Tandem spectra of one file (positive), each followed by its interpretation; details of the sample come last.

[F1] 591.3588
Large, over 10%: 89.061 [C4H9O2+ (piece *CCOCCO)] 133.086 [C6H13O3+ (piece *CCOCCOCCO)] 177.112 [C8H17O4+ (piece *CCOCCOCCOCCO)] 267.157 275.088 337.103 351.177
Small, up to 10%: 87.045 [C4H7O2+] 90.065 131.071 [C6H11O3+] 134.089 149.059 175.093 181.047 221.138 [C10H21O5+ (piece *CCOCCOCCOCCOCCO)] 268.161 283.124 301.129 [C14H21O7+] 303.092 [C9H19O11+] 346.116 347.152 [C12H27O11+] 349.158
Identity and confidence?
[M+H]+ of C26H54O14, probably HO-PEG13-OH, OCCOCCOCCOCCOCCOCCOCCOCCOCCOCCOCCOCCOCCO. Likely class: Organooxygen compounds. tR 3.4 min.
Structure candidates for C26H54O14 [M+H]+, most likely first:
  HO-PEG13-OH, OCCOCCOCCOCCOCCOCCOCCOCCOCCOCCOCCOCCOCCO 77%
  other 23%

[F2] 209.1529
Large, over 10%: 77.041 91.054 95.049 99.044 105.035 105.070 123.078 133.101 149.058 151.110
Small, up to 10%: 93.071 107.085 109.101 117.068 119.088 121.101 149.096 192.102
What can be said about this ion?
Composition C13H21O2+; not identified further. tR 3.4 min.

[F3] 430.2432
Large, over 10%: 115.039 [C5H7O3+ (piece *C(=O)CCC(=O)OC)] 123.117 [C9H15+] 159.065 [C7H11O4+ (piece *CCOC(=O)CCC(=O)OC)] 216.122 [C10H18NO4+] 430.245 [C21H36NO8+ (precursor)]
Small, up to 10%: 81.071 84.082 99.044 [C5H7O2+] 102.092 [C5H12NO+] 105.034 159.030 160.071 176.091 181.052 216.071 217.124 242.138 [C12H20NO4+ (C9H16O4 lost)] 243.141 245.072 299.131 303.050 319.107
What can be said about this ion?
[M+H]+ of C21H35NO8, probably COC(=O)CCC(=O)OCCN1C(C)(C)CC(OC(=O)CCC(=O)OC)CC1(C)C. Likely class: Carboxylic acids and derivatives. tR 3.4 min.
Structure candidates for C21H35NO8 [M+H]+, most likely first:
  COC(=O)CCC(=O)OCCN1C(C)(C)CC(OC(=O)CCC(=O)OC)CC1(C)C 78%
  other 22%

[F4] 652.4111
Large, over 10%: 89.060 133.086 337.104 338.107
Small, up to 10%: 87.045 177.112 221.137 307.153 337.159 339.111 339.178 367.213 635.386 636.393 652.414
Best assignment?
Ion formula probably C28H62NO15+. tR 3.5 min.

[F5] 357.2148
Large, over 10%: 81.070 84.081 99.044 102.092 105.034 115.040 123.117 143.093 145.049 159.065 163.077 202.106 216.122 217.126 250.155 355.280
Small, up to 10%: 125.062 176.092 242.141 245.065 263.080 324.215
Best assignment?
Likely magnesium adduct ion: MgC17H34N2O2Cl+. tR 3.5 min.

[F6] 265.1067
Large, over 10%: 97.065 [C6H9O+ (C8H8O4 lost)] 105.070 [C8H9+ (C6H8O5 lost)] 107.087 115.053 [C9H7+ (C5H10O5 lost)] 117.069 [C9H9+ (C5H8O5 lost)] 125.059 [C7H9O2+ (C7H8O3 lost)] 131.085 [C10H11+ (C4H6O5 lost)] 135.081 [C9H11O+ (C5H6O4 lost)] 145.065 [C10H9O+ (C4H8O4 lost)] 149.096 [C10H13O+ (C4H4O4 lost)] 155.061 156.057 [C11H8O+•] 163.111 [C11H15O+ (C3H2O4 lost)] 167.106 [C10H15O2+ (C4H2O3 lost)] 173.059 [C11H9O2+ (C3H8O3 lost)] 190.062 [C11H10O3+•] 191.105 [C12H15O2+ (C2H2O3 lost)] 209.117 [C12H17O3+ (C2O2 lost)] 217.086 [C13H13O3+ (CH4O2 lost)] 245.069 249.146 263.078
What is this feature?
Likely formula C14H16O5 ([M+H]+, ion C14H17O5+). tR 3.5 min.
Structure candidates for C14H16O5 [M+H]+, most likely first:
  COC(=O)C=CC=Cc1cc(OC)c(O)c(OC)c1 46%
  [2,6-dimethoxy-4-[(E)-3-oxobut-1-enyl]phenyl] acetate, COc1cc(C=CC(C)=O)cc(OC)c1OC(C)=O 6%
  other 48%

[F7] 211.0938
Large, over 10%: 95.050 105.033 [C7H5O+ (C2H11NaO3 lost)] 149.059
Small, up to 10%: 97.063 [C4H10NaO+ (C5H6O3 lost)] 105.069 [C8H9+ (CH7NaO4 lost)] 106.038 107.047 [C5H8NaO+ (C4H8O3 lost)] 107.087 [C8H11+ (CH5NaO4 lost)] 109.102 [C8H13+ (CH3NaO4 lost)] 121.064 [C8H9O+ (CH7NaO3 lost)] 125.061 151.111 171.033
Which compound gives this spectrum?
Tentatively Azelaic acid, O=C(O)CCCCCCCC(=O)O (C9H16O4, [M+Na]+). Another ion of the same compound would help confirm this. tR 3.6 min.

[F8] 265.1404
Large, over 10%: 115.056 117.070 [C9H9+ (C4H13NaO4 lost)] 123.080 [C8H11O+ (C5H11NaO3 lost)] 125.058 [C5H10NaO2+ (C8H12O2 lost)] 145.064 [C10H9O+ (C3H13NaO3 lost)] 173.060 190.062 209.117 [C12H17O3+ (CH5NaO lost)] 217.086 265.140 [C13H22NaO4+ (precursor)]
Small, up to 10%: 93.068 111.080 [C7H11O+ (C6H11NaO3 lost)] 145.102 [C11H13+ (C2H9NaO4 lost)] 147.079 [C10H11O+ (C3H11NaO3 lost)] 149.094 [C8H14NaO+ (C5H8O3 lost)] 155.059 156.056 163.111 [C11H15O+ (C2H7NaO3 lost)] 167.104 [C8H16NaO2+ (C5H6O2 lost)] 191.108 245.068 249.145
What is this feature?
Likely formula C13H22O4 ([M+Na]+, ion C13H22NaO4+). A better scan would help confirm this. tR 3.6 min.

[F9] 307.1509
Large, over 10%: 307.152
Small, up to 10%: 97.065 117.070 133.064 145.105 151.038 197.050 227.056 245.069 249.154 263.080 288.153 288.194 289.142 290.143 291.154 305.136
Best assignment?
Ion formula probably C15H24NaO5+. tR 3.6 min.

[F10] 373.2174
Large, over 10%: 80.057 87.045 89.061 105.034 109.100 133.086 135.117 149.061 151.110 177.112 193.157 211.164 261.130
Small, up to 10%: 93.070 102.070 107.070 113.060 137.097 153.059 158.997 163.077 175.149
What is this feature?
Losses from the precursor: C6H10O5 to 211.164, C6H12O6 to 193.157. Fragments with one fitting formula: 137.097 C9H13O+, 135.117 C10H15+, 107.070 C4H11O3+, 93.070 C7H9+, 87.045 C4H7O2+. tR 3.6 min.

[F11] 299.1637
Large, over 10%: 107.049 [C7H7O+ (C12H16O2 lost)] 133.063 147.081 [C10H11O+ (C9H12O2 lost)] 209.115 231.088 249.102
Small, up to 10%: 105.032 105.071 [C8H9+ (C11H14O3 lost)] 108.053 119.082 123.079 125.059 [C7H9O2+ (C12H14O lost)] 133.103 135.079 145.066 [C10H9O+ (C9H14O2 lost)] 145.102 [C11H13+ (C8H10O3 lost)] 146.072 149.095 163.111 187.111 [C13H15O+ (C6H8O2 lost)] 249.148 [C15H21O3+ (C4H2 lost)] 297.169
What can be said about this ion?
Composition C19H23O3+; not identified further. A better scan would help confirm this. tR 3.6 min.

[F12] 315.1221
Large, over 10%: 105.034 [C7H5O+] 107.049 [C7H7O+] 149.059 [C9H9O2+ (C9H10O3 lost)]
Small, up to 10%: 105.069 106.037 108.052 133.064 [C9H9O+ (C9H10O4 lost)] 150.062 245.070
Which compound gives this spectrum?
Tentatively Diethylene glycol dibenzoate, O=C(OCCOCCOC(=O)c1ccccc1)c1ccccc1 (C18H18O5, [M+H]+). tR 3.7 min.
Structure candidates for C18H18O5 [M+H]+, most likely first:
  Diethylene glycol dibenzoate, O=C(OCCOCCOC(=O)c1ccccc1)c1ccccc1 55%
  other 45%

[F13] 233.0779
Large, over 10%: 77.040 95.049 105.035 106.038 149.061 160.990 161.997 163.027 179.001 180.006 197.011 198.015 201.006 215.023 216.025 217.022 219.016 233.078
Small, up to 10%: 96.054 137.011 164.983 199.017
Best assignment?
Composition C11H14NaO4+; not identified further. Another ion of the same compound would help confirm this. Some main peaks are unassigned, so the spectrum may be mixed. tR 3.7 min.

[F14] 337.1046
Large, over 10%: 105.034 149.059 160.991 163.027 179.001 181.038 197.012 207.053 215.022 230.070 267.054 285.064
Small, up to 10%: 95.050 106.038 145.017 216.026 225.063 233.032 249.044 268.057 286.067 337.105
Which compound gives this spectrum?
[M+Na]+ of C18H18O5, probably Diethylene glycol dibenzoate, O=C(OCCOCCOC(=O)c1ccccc1)c1ccccc1. Some main peaks are unassigned, so the spectrum may be mixed. tR 3.7 min.

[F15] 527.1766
Large, over 10%: 153.054 [C8H9O3+] 181.049 [C9H9O4+] 182.052 185.080 [C9H13O4+]
Small, up to 10%: 109.029 140.046 154.062 155.071 186.082 199.058 211.065 229.073 233.076 247.084 285.066 317.133 319.150 321.135 325.089 [C15H17O8+] 343.103 525.182 525.304
Best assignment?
[M+H]+ of C24H30O13; a weak lead is COc1cc(C(=O)OCC2OC(Oc3cc(OC)c(OC)c(OC)c3)C(O)C(O)C2O)cc(OC)c1O or something close to it. Likely class: Tannins. tR 3.8 min.
Structure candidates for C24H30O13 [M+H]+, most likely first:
  COc1cc(C(=O)OCC2OC(Oc3cc(OC)c(OC)c(OC)c3)C(O)C(O)C2O)cc(OC)c1O 12%
  COc1cc(OC)c(OC2OC(COC(=O)c3cc(OC)c(O)c(OC)c3)C(O)C(O)C2O)c(OC)c1 (in silico) 4%
  other 84%

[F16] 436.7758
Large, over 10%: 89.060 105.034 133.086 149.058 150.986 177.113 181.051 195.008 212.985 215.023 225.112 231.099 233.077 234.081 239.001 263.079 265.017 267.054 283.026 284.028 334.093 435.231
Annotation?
Fragments with one fitting formula: 89.060 C4H9O2+. Commonly read as 89.060 (polyethylene glycol unit), though other structures fit. tR 3.8 min.

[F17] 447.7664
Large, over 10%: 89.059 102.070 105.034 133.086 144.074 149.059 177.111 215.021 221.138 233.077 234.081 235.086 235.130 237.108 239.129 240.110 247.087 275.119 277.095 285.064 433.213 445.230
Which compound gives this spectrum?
Fragments with one fitting formula: 89.059 C4H9O2+. Commonly read as 89.059 (polyethylene glycol unit), though other structures fit. tR 3.8 min.

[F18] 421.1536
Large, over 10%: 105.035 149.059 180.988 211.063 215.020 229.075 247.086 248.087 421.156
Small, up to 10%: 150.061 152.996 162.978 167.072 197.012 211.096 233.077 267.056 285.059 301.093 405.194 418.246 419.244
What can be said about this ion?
Formula candidates: C19H25N4O5S+ 0.17. tR 3.8 min.

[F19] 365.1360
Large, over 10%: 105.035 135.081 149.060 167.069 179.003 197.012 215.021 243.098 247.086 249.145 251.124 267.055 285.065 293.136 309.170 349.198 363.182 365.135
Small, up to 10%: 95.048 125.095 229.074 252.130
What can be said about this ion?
Ion formula probably C20H22NaO5+. A better scan would help confirm this. tR 3.8 min.

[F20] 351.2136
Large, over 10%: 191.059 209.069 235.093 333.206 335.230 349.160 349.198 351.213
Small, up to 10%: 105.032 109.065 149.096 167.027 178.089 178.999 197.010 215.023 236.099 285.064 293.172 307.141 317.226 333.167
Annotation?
Likely formula C18H32O5 ([M+Na]+, ion C18H32NaO5+). tR 3.9 min.

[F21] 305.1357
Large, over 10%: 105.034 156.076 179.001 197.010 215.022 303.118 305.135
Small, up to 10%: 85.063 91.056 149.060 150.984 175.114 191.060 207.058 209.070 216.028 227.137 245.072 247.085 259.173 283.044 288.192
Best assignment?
Ion formula probably C15H22NaO5+. A better scan would help confirm this. tR 3.9 min.

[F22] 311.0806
Large, over 10%: 92.050 [C6H6N+ (piece *c1ccc(N)cc1)] 108.045 [C6H6NO+] 154.061 [C6H8N3O2+ (piece *Nc1cc(OC)nc(OC)n1)] 156.011 [C6H6NO2S+ (piece *S(=O)(=O)c1ccc(N)cc1)] 156.077 [C6H10N3O2+ (piece *Nc1cc(OC)nc(OC)n1)] 245.103 [C12H13N4O2+ (H2O2S lost)] 311.081 [C12H15N4O4S+ (precursor)]
Small, up to 10%: 93.055 109.047 110.060 120.056 125.058 127.050 141.053 149.060 155.069 157.014 157.079 158.008 173.058 218.023 [C6H8N3O4S+ (piece *S(=O)(=O)Nc1cc(OC)nc(OC)n1)] 230.079
What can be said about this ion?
[M+H]+ of C12H14N4O4S, probably Sulfadimethoxine, COc1cc(NS(=O)(=O)c2ccc(N)cc2)nc(OC)n1. Likely class: Benzene and substituted derivatives. tR 3.9 min.
Structure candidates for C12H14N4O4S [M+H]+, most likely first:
  Sulfadimethoxine, COc1cc(NS(=O)(=O)c2ccc(N)cc2)nc(OC)n1 79%
  sulphamoprine, COc1cc(OC)nc(NS(=O)(=O)c2ccc(N)cc2)n1 9%
  Sulfadoxine, COc1ncnc(NS(=O)(=O)c2ccc(N)cc2)c1OC 5%
  other 7%

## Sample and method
Source: Homo sapiens
MS platform: maXis
Preparation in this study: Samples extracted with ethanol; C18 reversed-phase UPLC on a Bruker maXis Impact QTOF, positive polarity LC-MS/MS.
Clinical group: healthy late preterm infant
Material: oral cavity swab
Method: C18 RP-UPLC maXis Impact positive mode
Repository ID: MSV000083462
